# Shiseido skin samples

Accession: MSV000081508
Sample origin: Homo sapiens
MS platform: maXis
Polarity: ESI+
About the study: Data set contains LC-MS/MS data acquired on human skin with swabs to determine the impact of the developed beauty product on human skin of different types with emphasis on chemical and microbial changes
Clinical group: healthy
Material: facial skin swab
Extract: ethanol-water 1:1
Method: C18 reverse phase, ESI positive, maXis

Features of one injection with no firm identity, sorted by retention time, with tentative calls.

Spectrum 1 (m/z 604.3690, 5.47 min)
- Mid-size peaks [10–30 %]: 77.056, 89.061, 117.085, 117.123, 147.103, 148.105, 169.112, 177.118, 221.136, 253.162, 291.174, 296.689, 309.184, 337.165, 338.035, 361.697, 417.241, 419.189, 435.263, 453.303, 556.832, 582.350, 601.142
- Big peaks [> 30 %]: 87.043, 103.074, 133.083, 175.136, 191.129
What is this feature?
Tentative composition C30H54NO11+. (p = 0.66).
Annotated peaks: 435.263: C21H39O9+ (C9H15NO2 lost); 419.189: C19H31O10+ (C11H23NO lost); 309.184: C21H25O2+; 291.174: C21H23O+; 253.162: C11H25O6+; 221.136: C10H21O5+; 191.129: C9H19O4+; 147.103: C7H15O3+; 103.074: C5H11O2+; 89.061: C4H9O2+; 87.043: C4H7O2+

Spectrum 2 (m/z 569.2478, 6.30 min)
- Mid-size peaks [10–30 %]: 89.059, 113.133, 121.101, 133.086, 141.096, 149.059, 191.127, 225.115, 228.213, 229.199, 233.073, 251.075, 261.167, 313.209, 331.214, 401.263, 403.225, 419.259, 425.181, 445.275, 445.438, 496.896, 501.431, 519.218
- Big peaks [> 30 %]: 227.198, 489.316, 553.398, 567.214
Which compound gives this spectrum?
Fragments with one fitting formula: 113.133 C8H17+, 89.059 C4H9O2+.

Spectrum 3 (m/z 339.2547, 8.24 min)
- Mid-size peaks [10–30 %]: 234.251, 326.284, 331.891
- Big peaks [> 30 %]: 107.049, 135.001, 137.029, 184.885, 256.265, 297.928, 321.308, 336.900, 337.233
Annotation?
Tentative composition C18H36NaO4+. This scan alone may not settle the call.
